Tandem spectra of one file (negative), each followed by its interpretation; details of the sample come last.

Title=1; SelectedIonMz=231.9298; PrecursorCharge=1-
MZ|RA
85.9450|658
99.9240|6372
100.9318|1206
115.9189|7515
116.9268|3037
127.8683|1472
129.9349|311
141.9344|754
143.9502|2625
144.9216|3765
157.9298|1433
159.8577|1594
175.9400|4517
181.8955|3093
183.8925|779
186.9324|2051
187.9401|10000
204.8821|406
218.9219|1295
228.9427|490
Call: Reads as inorganic or metal-containing ion. RT = 1041 s CE 25.

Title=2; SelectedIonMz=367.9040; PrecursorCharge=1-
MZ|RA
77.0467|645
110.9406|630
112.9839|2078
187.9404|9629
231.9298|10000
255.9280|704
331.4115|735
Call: Reads as inorganic or metal-containing ion. RT = 1043 s CE 25.

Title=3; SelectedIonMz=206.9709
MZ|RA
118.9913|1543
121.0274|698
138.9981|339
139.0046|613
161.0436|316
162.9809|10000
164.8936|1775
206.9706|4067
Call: Reads as inorganic or metal-containing ion. RT = 1043 s CE 25.

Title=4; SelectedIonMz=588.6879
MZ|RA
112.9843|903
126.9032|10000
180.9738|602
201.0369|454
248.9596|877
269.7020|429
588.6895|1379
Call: Reads as inorganic or metal-containing ion. RT = 1045 s CE 25.

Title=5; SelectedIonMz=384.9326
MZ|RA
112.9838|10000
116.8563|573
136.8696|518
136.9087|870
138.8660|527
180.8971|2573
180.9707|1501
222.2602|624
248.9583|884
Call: Reads as inorganic or metal-containing ion. RT = 1043 s CE 25.

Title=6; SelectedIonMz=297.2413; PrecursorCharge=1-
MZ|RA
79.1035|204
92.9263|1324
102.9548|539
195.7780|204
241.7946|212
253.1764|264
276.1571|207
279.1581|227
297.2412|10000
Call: Best ion formula, uncertain: C18H33O3-. This scan alone may not settle the call. RT = 1042 s CE 25.

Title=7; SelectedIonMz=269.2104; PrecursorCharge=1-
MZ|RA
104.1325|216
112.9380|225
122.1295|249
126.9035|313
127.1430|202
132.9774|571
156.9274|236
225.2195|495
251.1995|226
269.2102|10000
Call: Neutral losses: H2O to 251.1995, CO2 to 225.2195. Best ion formula, uncertain: C16H29O3-. This scan alone may not settle the call. RT = 1043 s CE 25.

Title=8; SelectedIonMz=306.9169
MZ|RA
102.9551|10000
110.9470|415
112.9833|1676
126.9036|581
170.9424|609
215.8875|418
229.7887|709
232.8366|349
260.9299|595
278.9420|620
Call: Reads as inorganic or metal-containing ion. RT = 1044 s CE 25.

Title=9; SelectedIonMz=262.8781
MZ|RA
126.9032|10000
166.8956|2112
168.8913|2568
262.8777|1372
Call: Reads as inorganic or metal-containing ion. RT = 1042 s CE 25.

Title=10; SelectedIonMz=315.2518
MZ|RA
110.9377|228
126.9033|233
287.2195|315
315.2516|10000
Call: Neutral losses: C2H4 to 287.2195. Ion formula C18H35O4-; adduct and structure open. This scan alone may not settle the call. RT = 1043 s CE 25.

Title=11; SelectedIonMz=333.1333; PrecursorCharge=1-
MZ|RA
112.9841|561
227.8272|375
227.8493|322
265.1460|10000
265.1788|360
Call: [M-H+HCOONa]- of C12H26O4S; probably Dodecyl sulfate, CCCCCCCCCCCCOS(=O)(=O)O or a near isomer. This ion alone may not settle the call. RT = 1044 s CE 25.

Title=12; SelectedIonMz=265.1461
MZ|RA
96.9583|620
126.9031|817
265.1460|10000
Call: Best ion formula, uncertain: C12H25O4S-. RT = 1044 s CE 25.

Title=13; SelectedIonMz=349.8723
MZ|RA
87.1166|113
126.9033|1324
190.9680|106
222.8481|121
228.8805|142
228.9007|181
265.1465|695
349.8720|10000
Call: Reads as inorganic or metal-containing ion. RT = 1046 s CE 25.

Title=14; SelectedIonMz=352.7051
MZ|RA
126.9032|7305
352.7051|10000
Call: Reads as inorganic or metal-containing ion. RT = 1041 s CE 25.

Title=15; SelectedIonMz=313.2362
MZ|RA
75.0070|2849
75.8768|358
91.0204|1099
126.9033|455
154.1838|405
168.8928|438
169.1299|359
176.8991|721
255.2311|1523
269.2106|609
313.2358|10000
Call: Best ion formula, uncertain: C18H33O4-. This scan alone may not settle the call. RT = 1046 s CE 25.

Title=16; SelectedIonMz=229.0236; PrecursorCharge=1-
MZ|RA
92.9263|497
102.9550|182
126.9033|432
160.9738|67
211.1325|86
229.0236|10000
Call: Reads as inorganic or metal-containing ion. RT = 1045 s CE 25.

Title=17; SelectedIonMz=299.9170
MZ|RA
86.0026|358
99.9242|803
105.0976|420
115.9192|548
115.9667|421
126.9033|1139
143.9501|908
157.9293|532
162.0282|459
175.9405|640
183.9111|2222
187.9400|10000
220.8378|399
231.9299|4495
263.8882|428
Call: Reads as inorganic or metal-containing ion. RT = 1045 s CE 25.

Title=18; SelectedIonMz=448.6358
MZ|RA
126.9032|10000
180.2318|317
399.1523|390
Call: Reads as inorganic or metal-containing ion. RT = 1045 s CE 25.

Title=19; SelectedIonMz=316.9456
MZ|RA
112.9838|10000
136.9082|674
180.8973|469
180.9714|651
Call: Reads as inorganic or metal-containing ion. RT = 1045 s CE 25.

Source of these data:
Organism or sample type: Mus musculus
Mass spectrometer: Thermo Q Exactive Plus Orbitrap
Preparation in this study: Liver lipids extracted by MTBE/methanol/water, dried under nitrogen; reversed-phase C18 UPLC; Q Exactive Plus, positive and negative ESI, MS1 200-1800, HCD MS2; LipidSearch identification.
Time: 16 weeks
Genotype: LBP overexpression knock-in (LBP KI/KI)
Method: negative mode, reversed phase C18
Material: liver
Treatment: high-fat diet
Project: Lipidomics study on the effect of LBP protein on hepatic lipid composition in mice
